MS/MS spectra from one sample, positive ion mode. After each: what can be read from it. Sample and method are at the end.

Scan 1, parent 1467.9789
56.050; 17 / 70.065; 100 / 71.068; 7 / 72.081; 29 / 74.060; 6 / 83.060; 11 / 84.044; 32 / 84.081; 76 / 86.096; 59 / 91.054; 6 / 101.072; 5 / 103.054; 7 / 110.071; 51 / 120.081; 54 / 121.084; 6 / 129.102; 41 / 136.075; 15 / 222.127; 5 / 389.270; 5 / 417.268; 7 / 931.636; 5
Fragments with one fitting formula: 86.096 C5H12N+, 84.081 C5H10N+, 70.065 C4H8N+. Retention 6.8 min.

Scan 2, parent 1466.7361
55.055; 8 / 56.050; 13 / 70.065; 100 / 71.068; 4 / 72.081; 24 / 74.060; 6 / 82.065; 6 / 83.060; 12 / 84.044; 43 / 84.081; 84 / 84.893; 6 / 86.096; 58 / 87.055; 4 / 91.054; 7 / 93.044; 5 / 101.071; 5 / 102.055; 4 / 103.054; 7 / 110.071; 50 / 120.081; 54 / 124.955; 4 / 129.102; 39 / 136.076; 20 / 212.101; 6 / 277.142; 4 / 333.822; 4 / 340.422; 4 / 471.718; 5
Fragments with one fitting formula: 86.096 C5H12N+, 84.081 C5H10N+, 70.065 C4H8N+. Retention 6.8 min.

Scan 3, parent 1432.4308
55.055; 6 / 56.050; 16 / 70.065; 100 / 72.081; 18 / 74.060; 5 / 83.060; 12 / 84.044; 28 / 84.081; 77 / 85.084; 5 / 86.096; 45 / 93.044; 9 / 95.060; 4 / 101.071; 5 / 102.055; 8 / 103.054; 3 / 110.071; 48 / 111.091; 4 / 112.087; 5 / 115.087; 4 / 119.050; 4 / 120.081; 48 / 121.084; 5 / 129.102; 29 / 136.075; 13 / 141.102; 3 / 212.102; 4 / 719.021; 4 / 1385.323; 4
Fragments with one fitting formula: 120.081 C8H10N+, 84.081 C5H10N+, 70.065 C4H8N+. Retention 6.8 min.

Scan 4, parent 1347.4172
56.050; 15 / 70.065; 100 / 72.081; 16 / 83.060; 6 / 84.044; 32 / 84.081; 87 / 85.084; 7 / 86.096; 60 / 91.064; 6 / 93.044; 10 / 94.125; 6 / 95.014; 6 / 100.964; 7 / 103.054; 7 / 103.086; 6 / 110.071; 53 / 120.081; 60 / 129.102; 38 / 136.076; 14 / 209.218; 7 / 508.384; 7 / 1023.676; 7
Fragments with one fitting formula: 120.081 C8H10N+, 84.081 C5H10N+, 70.065 C4H8N+. Retention 7.0 min.

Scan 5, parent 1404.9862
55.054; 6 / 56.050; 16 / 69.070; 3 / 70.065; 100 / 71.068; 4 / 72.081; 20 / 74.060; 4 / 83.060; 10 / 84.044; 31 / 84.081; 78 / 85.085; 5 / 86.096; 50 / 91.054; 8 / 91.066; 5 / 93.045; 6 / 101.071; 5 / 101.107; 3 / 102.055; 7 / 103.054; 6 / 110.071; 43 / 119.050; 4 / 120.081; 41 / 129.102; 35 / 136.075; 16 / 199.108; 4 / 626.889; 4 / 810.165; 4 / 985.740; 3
Fragments with one fitting formula: 86.096 C5H12N+, 84.081 C5H10N+, 70.065 C4H8N+. Retention 7.1 min.

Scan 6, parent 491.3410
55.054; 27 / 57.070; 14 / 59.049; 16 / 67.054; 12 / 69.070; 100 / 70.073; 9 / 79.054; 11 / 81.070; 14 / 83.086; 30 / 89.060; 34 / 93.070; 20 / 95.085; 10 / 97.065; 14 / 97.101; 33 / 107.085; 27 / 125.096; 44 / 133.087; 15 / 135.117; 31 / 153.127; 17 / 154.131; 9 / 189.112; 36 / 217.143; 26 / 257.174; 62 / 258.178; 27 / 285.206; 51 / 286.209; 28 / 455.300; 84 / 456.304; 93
Neutral losses: H2O + NH3 to 456.304. C25H48NO8+; most likely C25H44O8 as [M+NH4]+. No structure assigned. What was isolated is the M+1 isotope of that ion. Retention 7.2 min.

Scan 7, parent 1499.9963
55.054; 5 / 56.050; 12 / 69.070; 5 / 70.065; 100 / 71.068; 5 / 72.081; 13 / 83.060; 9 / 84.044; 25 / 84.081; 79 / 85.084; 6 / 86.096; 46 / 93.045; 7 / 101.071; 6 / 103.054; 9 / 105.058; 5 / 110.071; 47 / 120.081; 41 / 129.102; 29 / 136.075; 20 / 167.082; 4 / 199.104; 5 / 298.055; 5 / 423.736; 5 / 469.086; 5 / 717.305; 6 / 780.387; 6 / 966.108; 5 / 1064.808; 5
Fragments with one fitting formula: 110.071 C5H8N3+, 84.081 C5H10N+, 70.065 C4H8N+. Retention 7.4 min.

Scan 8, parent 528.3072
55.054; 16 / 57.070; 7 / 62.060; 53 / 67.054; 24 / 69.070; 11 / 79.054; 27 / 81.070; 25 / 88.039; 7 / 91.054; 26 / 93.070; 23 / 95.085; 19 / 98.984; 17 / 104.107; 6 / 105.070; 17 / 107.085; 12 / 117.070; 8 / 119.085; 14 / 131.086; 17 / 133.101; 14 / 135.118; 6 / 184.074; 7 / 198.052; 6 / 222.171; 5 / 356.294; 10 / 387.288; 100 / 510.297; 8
Neutral losses: C2H8NO4P to 387.288. Ion formula probably C27H47NO7P+. Retention 7.4 min.

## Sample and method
Sample origin: Mus musculus
MS platform: Q Exactive
Genotype: wild type
Material: blood serum
Extract: 70% methanol
Project: BAAT knockout mouse metabolome
